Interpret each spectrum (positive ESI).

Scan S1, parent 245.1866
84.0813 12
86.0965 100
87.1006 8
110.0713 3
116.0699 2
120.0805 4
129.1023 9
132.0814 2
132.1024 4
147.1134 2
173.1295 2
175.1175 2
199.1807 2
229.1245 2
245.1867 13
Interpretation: [M+H]+ of C12H24N2O3; probably H-Ile-Leu-OH, CCC(C)C(N)C(=O)NC(CC(C)C)C(=O)O or a near isomer. Class: Carboxylic acids and derivatives. Observed at 2.3 min.
Fragment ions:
- m/z 84.0813 C5H10N+
- m/z 86.0965 C5H12N+
- m/z 129.1023 C6H13N2O+
- m/z 245.1867 precursor
Ranked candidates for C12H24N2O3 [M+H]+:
- Leucylleucine, CC(C)CC(N)C(=O)NC(CC(C)C)C(=O)O: 30%
- H-Leu-Ile-OH, CCC(C)C(NC(=O)C(N)CC(C)C)C(=O)O: 8%
- H-Ile-Leu-OH, CCC(C)C(N)C(=O)NC(CC(C)C)C(=O)O: 6%
- Isoleucylisoleucine, CCC(C)C(N)C(=O)NC(C(=O)O)C(C)CC: 4%
- something else: 52%

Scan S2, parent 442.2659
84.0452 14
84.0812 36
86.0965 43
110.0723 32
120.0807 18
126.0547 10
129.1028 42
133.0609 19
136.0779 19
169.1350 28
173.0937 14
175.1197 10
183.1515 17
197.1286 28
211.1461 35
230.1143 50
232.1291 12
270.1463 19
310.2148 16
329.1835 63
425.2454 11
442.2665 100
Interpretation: Likely formula C20H35N5O6 ([M+H]+, ion C20H36N5O6+). Observed at 2.2 min.
Fragment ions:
- m/z 84.0452 C4H6NO+
- m/z 84.0812 C5H10N+
- m/z 86.0965 C5H12N+
- m/z 110.0723 C5H8N3+
- m/z 120.0807 C8H10N+
- m/z 126.0547 C6H8NO2+
- m/z 129.1028 C6H13N2O+
- m/z 133.0609 C4H9N2O3+
- m/z 169.1350 C9H17N2O+
- m/z 173.0937 C7H13N2O3+
- m/z 175.1197 C6H15N4O2+
- m/z 197.1286 C10H17N2O2+
- m/z 211.1461 C11H19N2O2+
- m/z 230.1143 C9H16N3O4+
- m/z 232.1291 C9H18N3O4+
- m/z 270.1463 C12H20N3O4+
- m/z 329.1835 C14H25N4O5+
- m/z 442.2665 precursor

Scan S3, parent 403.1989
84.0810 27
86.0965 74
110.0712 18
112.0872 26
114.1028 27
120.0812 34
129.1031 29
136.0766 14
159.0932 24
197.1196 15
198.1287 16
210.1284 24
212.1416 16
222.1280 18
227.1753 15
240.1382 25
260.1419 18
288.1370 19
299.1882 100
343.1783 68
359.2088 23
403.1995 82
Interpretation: Precursor loses CO2 to 359.2088, C2H4O2 to 343.1783. Small ions: 136.0766 C8H10NO+, 129.1031 C6H13N2O+, 120.0812 C8H10N+, 110.0712 C5H8N3+, 86.0965 C5H12N+, 84.0810 C5H10N+. Tentative formulas, best first: C20H27N4O5+, score 0.21. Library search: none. Observed at 2.5 min.

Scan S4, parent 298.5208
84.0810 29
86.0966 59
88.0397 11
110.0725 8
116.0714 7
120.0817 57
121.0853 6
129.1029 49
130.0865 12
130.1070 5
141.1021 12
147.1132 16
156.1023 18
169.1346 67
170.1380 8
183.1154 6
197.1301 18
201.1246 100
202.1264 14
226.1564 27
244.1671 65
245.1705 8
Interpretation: Small ions: 88.0397 C3H6NO2+, 86.0966 C5H12N+, 84.0810 C5H10N+. Formula: undetermined. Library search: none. Observed at 2.4 min.

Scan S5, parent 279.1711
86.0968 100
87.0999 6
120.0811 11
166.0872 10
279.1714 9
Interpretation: Tentatively H-Leu-Phe-OH, CC(C)CC(N)C(=O)NC(Cc1ccccc1)C(=O)O or a related isomer (C15H22N2O3, [M+H]+). Class: Carboxylic acids and derivatives. Observed at 2.5 min.
Fragment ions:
- m/z 86.0968 C5H12N+
- m/z 120.0811 C8H10N+
- m/z 166.0872 C9H12NO2+
- m/z 279.1714 precursor
Ranked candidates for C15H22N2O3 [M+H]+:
- H-Leu-Phe-OH, CC(C)CC(N)C(=O)NC(Cc1ccccc1)C(=O)O: 52%
- H-Ile-Phe, CCC(C)C(N)C(=O)NC(Cc1ccccc1)C(=O)O: 6%
- something else: 42%

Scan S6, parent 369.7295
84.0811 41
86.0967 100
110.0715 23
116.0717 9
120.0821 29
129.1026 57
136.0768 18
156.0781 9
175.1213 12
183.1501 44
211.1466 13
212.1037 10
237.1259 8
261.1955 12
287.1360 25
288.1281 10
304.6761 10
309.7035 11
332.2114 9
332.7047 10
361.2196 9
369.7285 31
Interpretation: Small ions: 136.0768 C8H10NO+, 120.0821 C8H10N+, 116.0717 C5H10NO2+, 86.0967 C5H12N+, 84.0811 C5H10N+. Formula: undetermined. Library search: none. Observed at 2.5 min.

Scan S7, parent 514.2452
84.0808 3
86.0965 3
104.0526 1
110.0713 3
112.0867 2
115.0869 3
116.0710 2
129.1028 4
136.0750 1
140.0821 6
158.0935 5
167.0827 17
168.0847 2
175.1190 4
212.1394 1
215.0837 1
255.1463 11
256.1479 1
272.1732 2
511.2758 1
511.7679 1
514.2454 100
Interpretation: Likely formula C21H35N7O6S ([M+H]+, ion C21H36N7O6S+). Observed at 2.3 min.
Fragment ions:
- m/z 84.0808 C5H10N+
- m/z 86.0965 C5H12N+
- m/z 104.0526 C4H10NS+
- m/z 110.0713 C5H8N3+
- m/z 112.0867 C5H10N3+
- m/z 115.0869 C5H11N2O+
- m/z 116.0710 C5H10NO2+
- m/z 129.1028 C6H13N2O+
- m/z 140.0821 C6H10N3O+
- m/z 158.0935 C6H12N3O2+
- m/z 167.0827 C8H11N2O2+
- m/z 175.1190 C6H15N4O2+
- m/z 212.1394 C10H18N3O2+
- m/z 255.1463 C11H19N4O3+
- m/z 272.1732 C11H22N5O3+
- m/z 514.2454 precursor
Ranked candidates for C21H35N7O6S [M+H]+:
- CSCCC(NC(=O)C1CCC(=O)N1)C(=O)N1CCCC1C(=O)NC(CCCNC(=N)N)C(=O)O (in silico): 10%
- something else: 90%

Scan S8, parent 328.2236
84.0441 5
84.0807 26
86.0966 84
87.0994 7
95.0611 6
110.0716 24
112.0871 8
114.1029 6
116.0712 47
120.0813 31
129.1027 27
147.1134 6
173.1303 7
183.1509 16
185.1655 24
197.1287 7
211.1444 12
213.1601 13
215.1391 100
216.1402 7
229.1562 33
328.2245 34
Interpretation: Likely formula C16H29N3O4 ([M+H]+, ion C16H30N3O4+). A better scan would help confirm this. Observed at 2.4 min.
Fragment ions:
- m/z 84.0441 C4H6NO+
- m/z 84.0807 C5H10N+
- m/z 86.0966 C5H12N+
- m/z 95.0611 C5H7N2+
- m/z 110.0716 C5H8N3+
- m/z 112.0871 C5H10N3+
- m/z 114.1029 C5H12N3+
- m/z 116.0712 C5H10NO2+
- m/z 120.0813 C8H10N+
- m/z 129.1027 C6H13N2O+
- m/z 147.1134 C6H15N2O2+
- m/z 183.1509 C10H19N2O+
- m/z 185.1655 C10H21N2O+
- m/z 197.1287 C10H17N2O2+
- m/z 211.1444 C11H19N2O2+
- m/z 213.1601 C11H21N2O2+
- m/z 215.1391 C10H19N2O3+
- m/z 229.1562 C11H21N2O3+
- m/z 328.2245 precursor

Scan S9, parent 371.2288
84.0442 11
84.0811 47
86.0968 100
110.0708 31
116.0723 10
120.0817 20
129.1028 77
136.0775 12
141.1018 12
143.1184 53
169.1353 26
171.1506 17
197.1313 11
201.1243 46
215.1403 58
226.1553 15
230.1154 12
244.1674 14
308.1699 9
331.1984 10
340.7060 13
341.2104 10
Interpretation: Likely formula C17H30N4O5 ([M+H]+, ion C17H31N4O5+). Observed at 2.4 min.
Fragment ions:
- m/z 84.0442 C4H6NO+
- m/z 84.0811 C5H10N+
- m/z 86.0968 C5H12N+
- m/z 110.0708 C5H8N3+
- m/z 120.0817 C8H10N+
- m/z 129.1028 C6H13N2O+
- m/z 141.1018 C7H13N2O+
- m/z 143.1184 C7H15N2O+
- m/z 171.1506 C9H19N2O+
- m/z 201.1243 C9H17N2O3+
- m/z 215.1403 C10H19N2O3+
- m/z 226.1553 C11H20N3O2+
- m/z 244.1674 C11H22N3O3+
- m/z 331.1984 C14H27N4O5+

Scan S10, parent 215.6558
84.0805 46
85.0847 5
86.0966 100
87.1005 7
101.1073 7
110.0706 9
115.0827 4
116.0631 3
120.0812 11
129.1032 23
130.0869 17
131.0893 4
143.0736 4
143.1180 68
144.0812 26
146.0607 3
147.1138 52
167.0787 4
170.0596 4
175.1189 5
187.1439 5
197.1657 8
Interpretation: Formula: undetermined. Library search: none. Observed at 2.2 min.

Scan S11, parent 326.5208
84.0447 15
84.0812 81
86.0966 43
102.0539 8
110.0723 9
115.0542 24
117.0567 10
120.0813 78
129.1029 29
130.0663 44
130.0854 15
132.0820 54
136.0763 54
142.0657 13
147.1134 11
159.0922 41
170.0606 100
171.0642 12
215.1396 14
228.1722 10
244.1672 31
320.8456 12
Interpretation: Small ions: 120.0813 C8H10N+, 115.0542 C9H7+, 86.0966 C5H12N+, 84.0812 C5H10N+, 84.0447 C4H6NO+. Formula: undetermined. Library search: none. Observed at 2.5 min.

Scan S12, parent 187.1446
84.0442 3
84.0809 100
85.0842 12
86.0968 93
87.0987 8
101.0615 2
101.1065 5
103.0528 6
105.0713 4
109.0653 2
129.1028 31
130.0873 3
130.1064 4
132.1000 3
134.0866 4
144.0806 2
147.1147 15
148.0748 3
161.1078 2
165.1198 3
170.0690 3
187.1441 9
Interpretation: Likely formula C9H18N2O2 ([M+H]+, ion C9H19N2O2+). Class: Carboxylic acids and derivatives. Observed at 2.4 min.
Fragment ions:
- m/z 84.0809 C5H10N+
- m/z 86.0968 C5H12N+
- m/z 129.1028 C6H13N2O+
- m/z 187.1441 precursor

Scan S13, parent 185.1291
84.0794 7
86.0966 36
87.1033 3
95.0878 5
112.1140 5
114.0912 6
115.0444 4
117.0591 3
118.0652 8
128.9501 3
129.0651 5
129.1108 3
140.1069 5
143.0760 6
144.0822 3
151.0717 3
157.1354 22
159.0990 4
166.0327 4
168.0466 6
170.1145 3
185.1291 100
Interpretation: Likely formula C9H16N2O2 ([M+H]+, ion C9H17N2O2+). Observed at 2.5 min.

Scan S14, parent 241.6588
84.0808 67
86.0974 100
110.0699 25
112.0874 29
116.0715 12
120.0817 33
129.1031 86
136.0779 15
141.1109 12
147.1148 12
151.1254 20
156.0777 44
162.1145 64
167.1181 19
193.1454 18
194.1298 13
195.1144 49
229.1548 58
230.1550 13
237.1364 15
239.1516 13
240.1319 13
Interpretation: Formula: undetermined. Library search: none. Observed at 2.2 min.

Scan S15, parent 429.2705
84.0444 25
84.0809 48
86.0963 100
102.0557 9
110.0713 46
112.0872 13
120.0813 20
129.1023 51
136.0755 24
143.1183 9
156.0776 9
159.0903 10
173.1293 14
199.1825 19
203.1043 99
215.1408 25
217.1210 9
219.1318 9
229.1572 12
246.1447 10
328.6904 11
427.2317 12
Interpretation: Likely formula C20H36N4O6 ([M+H]+, ion C20H37N4O6+). Class: Polypeptides. A better scan would help confirm this. Observed at 2.4 min.
Fragment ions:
- m/z 84.0444 C4H6NO+
- m/z 84.0809 C5H10N+
- m/z 86.0963 C5H12N+
- m/z 102.0557 C4H8NO2+
- m/z 110.0713 C5H8N3+
- m/z 112.0872 C5H10N3+
- m/z 120.0813 C8H10N+
- m/z 129.1023 C6H13N2O+
- m/z 136.0755 C8H10NO+
- m/z 143.1183 C7H15N2O+
- m/z 156.0776 C6H10N3O2+
- m/z 173.1293 C8H17N2O2+
- m/z 203.1043 C8H15N2O4+
- m/z 215.1408 C10H19N2O3+
- m/z 229.1572 C14H19N3+•
- m/z 246.1447 C10H20N3O4+

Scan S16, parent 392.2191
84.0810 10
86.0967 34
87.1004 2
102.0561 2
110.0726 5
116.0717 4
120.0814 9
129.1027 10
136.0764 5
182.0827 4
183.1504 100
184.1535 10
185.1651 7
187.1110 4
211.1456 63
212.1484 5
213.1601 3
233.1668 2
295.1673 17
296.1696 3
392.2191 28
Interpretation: Tentatively Pro-Leu-Tyr, CC(C)CC(NC(=O)C1CCCN1)C(=O)NC(Cc1ccc(O)cc1)C(=O)O or a related isomer (C20H29N3O5, [M+H]+). Observed at 2.4 min.
Fragment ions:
- m/z 84.0810 C5H10N+
- m/z 86.0967 C5H12N+
- m/z 120.0814 C8H10N+
- m/z 129.1027 C6H13N2O+
- m/z 136.0764 C8H10NO+
- m/z 183.1504 C10H19N2O+
- m/z 185.1651 C10H21N2O+
- m/z 211.1456 C11H19N2O2+
- m/z 295.1673 C15H23N2O4+
- m/z 392.2191 precursor
Ranked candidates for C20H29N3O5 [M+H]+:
- Pro-Leu-Tyr, CC(C)CC(NC(=O)C1CCCN1)C(=O)NC(Cc1ccc(O)cc1)C(=O)O: 13%
- Pro-Ile-Tyr, CCC(C)C(NC(=O)C1CCCN1)C(=O)NC(Cc1ccc(O)cc1)C(=O)O: 7%
- something else: 80%

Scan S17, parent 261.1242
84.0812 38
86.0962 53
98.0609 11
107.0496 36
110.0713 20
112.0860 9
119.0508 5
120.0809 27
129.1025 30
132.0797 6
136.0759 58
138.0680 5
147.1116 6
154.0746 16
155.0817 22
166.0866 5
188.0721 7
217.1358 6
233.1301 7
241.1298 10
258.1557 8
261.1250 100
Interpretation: Tentatively cyclo(tyrosyl-prolyl), O=C1NC(Cc2ccc(O)cc2)C(=O)N2CCCC12 or a related isomer (C14H16N2O3, [M+H]+). Class: Carboxylic acids and derivatives. Observed at 2.3 min.
Fragment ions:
- m/z 84.0812 C5H10N+
- m/z 86.0962 C5H12N+
- m/z 98.0609 C5H8NO+
- m/z 107.0496 C7H7O+
- m/z 120.0809 C8H10N+
- m/z 129.1025 C6H13N2O+
- m/z 136.0759 C8H10NO+
- m/z 154.0746 C7H10N2O2+•
- m/z 155.0817 C7H11N2O2+
- m/z 166.0866 C9H12NO2+
- m/z 188.0721 C11H10NO2+
- m/z 233.1301 C13H17N2O2+
- m/z 261.1250 precursor
Ranked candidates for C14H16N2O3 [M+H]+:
- cyclo(tyrosyl-prolyl), O=C1NC(Cc2ccc(O)cc2)C(=O)N2CCCC12: 66%
- something else: 34%

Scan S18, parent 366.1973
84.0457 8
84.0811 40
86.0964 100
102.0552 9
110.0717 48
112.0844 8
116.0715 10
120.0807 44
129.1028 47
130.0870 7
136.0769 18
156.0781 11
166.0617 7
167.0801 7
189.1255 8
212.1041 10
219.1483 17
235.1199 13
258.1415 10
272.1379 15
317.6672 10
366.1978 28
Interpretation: Small ions: 136.0769 C8H10NO+, 130.0870 C6H12NO2+, 120.0807 C8H10N+, 116.0715 C5H10NO2+, 102.0552 C4H8NO2+, 86.0964 C5H12N+, 84.0811 C5H10N+, 84.0457 C4H6NO+. Formula: undetermined. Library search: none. Observed at 2.3 min.

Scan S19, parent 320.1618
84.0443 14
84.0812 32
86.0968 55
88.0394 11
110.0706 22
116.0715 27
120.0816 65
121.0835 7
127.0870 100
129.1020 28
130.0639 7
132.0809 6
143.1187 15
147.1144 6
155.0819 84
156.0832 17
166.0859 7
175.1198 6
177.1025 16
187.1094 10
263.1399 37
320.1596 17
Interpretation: Tentatively Gly-Phe-Pro, NCC(=O)NC(Cc1ccccc1)C(=O)N1CCCC1C(=O)O or a related isomer (C16H21N3O4, [M+H]+). Observed at 2.4 min.
Fragment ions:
- m/z 84.0443 C4H6NO+
- m/z 84.0812 C5H10N+
- m/z 86.0968 C5H12N+
- m/z 88.0394 C3H6NO2+
- m/z 110.0706 C5H8N3+
- m/z 116.0715 C5H10NO2+
- m/z 120.0816 C8H10N+
- m/z 127.0870 C6H11N2O+
- m/z 129.1020 C6H13N2O+
- m/z 132.0809 C9H10N+
- m/z 143.1187 C7H15N2O+
- m/z 155.0819 C7H11N2O2+
- m/z 166.0859 C9H12NO2+
- m/z 177.1025 C10H13N2O+
- m/z 187.1094 C8H15N2O3+
- m/z 263.1399 C14H19N2O3+
Ranked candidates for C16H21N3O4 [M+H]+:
- Gly-Phe-Pro, NCC(=O)NC(Cc1ccccc1)C(=O)N1CCCC1C(=O)O: 10%
- Gly-Pro-Phe, NCC(=O)N1CCCC1C(=O)NC(Cc1ccccc1)C(=O)O: 10%
- something else: 80%

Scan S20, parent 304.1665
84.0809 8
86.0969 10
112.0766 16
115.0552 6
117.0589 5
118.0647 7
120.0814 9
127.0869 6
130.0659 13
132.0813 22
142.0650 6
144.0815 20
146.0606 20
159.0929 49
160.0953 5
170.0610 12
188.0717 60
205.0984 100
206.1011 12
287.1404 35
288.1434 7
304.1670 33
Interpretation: Tentatively tryptophylvaline, CC(C)C(NC(=O)C(N)Cc1c[nH]c2ccccc12)C(=O)O or a related isomer (C16H21N3O3, [M+H]+). Class: Carboxylic acids and derivatives. Observed at 2.5 min.
Fragment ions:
- m/z 84.0809 C5H10N+
- m/z 86.0969 C5H12N+
- m/z 112.0766 C6H10NO+
- m/z 115.0552 C9H7+
- m/z 118.0647 C8H8N+
- m/z 120.0814 C8H10N+
- m/z 127.0869 C6H11N2O+
- m/z 130.0659 C9H8N+
- m/z 132.0813 C9H10N+
- m/z 142.0650 C10H8N+
- m/z 144.0815 C10H10N+
- m/z 146.0606 C9H8NO+
- m/z 159.0929 C10H11N2+
- m/z 170.0610 C11H8NO+
- m/z 188.0717 C11H10NO2+
- m/z 205.0984 C11H13N2O2+
- m/z 287.1404 C16H19N2O3+
- m/z 304.1670 precursor
Ranked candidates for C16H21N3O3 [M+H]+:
- tryptophylvaline, CC(C)C(NC(=O)C(N)Cc1c[nH]c2ccccc12)C(=O)O: 56%
- Val-trp, CC(C)C(N)C(=O)NC(Cc1c[nH]c2ccccc12)C(=O)O: 11%
- something else: 33%

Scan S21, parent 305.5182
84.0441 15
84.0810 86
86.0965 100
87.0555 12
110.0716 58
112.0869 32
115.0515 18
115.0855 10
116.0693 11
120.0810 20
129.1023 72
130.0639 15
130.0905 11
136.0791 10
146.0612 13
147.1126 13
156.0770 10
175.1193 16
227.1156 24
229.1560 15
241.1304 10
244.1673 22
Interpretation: Small ions: 87.0555 C3H7N2O+, 86.0965 C5H12N+, 84.0810 C5H10N+, 84.0441 C4H6NO+. Formula: undetermined. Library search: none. Observed at 2.2 min.

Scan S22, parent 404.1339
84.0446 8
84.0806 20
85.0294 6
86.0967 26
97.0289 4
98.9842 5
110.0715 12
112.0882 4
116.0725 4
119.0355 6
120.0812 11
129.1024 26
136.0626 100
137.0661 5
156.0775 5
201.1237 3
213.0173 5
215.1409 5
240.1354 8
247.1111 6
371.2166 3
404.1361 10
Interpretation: Tentatively B-Factor, CCCCOP(=O)(O)OC1C(CO)OC(n2cnc3c(N)ncnc32)C1O or a related isomer (C14H22N5O7P, [M+H]+). Class: Purine nucleotides. Observed at 2.4 min.
Fragment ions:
- m/z 84.0446 C4H6NO+
- m/z 84.0806 C5H10N+
- m/z 85.0294 C4H5O2+
- m/z 86.0967 C5H12N+
- m/z 97.0289 C5H5O2+
- m/z 98.9842 H4O4P+
- m/z 110.0715 C5H8N3+
- m/z 119.0355 C5H3N4+
- m/z 120.0812 C8H10N+
- m/z 129.1024 C6H13N2O+
- m/z 136.0626 C5H6N5+
- m/z 156.0775 C6H10N3O2+
- m/z 215.1409 C10H19N2O3+
- m/z 404.1361 precursor
Ranked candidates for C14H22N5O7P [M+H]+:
- B-Factor, CCCCOP(=O)(O)OC1C(CO)OC(n2cnc3c(N)ncnc32)C1O: 22%
- CCCCOC1C(OP(=O)(O)O)C(CO)OC1n1cnc2c(N)ncnc21 (in silico): 8%
- something else: 70%

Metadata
Mass spectrometer: maXis
Sample: method: maXis; run type: blank
Study: UCSF E lenta cultures of 30 isolates
Keywords: culture
MassIVE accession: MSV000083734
